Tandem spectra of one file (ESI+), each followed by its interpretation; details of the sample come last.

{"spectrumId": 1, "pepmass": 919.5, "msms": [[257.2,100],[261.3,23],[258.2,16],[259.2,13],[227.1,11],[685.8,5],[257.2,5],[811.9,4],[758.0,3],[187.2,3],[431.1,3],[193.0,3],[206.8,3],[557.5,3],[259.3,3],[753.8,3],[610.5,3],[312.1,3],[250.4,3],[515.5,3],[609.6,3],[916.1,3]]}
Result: Ion formula probably C47H85O13P2+. This scan alone may not settle the call. (p = 0.62). Eluted at 709 s.

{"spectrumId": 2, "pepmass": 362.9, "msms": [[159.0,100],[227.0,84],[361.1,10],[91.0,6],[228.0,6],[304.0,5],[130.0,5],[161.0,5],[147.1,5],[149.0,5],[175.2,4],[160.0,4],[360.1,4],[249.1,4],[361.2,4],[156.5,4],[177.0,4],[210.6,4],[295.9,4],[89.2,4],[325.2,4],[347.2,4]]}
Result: Reads as inorganic or metal-containing ion. This scan alone may not settle the call. (p = 0.65). Eluted at 750 s.

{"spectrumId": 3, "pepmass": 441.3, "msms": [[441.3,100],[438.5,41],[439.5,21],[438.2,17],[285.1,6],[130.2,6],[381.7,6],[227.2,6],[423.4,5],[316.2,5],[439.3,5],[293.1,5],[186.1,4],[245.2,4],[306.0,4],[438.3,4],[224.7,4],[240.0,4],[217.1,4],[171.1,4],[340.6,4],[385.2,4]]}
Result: Ion formula probably C26H42NaO4+. This scan alone may not settle the call. Eluted at 670 s.

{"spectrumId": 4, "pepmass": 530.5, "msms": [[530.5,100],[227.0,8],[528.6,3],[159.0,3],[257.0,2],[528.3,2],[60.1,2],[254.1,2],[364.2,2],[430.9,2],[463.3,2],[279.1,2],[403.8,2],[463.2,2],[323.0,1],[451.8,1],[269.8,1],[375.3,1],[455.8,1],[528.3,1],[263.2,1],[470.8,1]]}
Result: Ion formula probably C34H69NNaO+. This ion alone may not settle the call. Eluted at 733 s.

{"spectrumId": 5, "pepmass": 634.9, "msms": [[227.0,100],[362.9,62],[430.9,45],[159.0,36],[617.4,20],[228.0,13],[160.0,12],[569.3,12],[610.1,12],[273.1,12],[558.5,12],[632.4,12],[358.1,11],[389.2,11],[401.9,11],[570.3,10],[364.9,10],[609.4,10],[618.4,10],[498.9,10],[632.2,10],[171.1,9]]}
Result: Reads as inorganic or metal-containing ion. This scan alone may not settle the call. (p = 0.76). Eluted at 696 s.

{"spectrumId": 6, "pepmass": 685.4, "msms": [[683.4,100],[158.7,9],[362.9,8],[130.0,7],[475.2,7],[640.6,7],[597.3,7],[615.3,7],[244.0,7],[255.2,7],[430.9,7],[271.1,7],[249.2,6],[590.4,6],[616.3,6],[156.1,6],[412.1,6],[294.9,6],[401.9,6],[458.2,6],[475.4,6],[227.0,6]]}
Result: Composition C42H63NaO4P+; not identified further. This ion alone may not settle the call. Eluted at 719 s.

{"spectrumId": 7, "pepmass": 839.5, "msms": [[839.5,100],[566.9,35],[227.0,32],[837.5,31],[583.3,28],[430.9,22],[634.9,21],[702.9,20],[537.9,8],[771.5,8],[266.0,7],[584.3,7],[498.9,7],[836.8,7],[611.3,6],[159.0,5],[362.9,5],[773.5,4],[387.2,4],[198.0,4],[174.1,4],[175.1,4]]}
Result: Ion formula probably C46H72NaO12+. This scan alone may not settle the call. Eluted at 745 s.

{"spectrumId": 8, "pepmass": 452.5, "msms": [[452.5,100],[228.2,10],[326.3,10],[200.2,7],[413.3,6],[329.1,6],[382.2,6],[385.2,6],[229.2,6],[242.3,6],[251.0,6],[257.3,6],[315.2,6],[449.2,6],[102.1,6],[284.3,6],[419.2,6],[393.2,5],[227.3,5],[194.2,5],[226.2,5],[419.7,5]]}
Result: Ion formula probably C30H62NO+. This scan alone may not settle the call. Eluted at 744 s.

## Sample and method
Organism: Cyanobacteria
Mass spectrometer: maXis
Study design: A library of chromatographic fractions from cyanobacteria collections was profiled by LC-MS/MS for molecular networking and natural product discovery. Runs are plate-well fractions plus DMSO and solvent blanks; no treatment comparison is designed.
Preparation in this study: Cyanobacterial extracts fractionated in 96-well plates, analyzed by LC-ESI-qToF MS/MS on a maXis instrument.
Run details: method: LC-ESI-qToF MS/MS, maXis
Study: Cyanobacteria
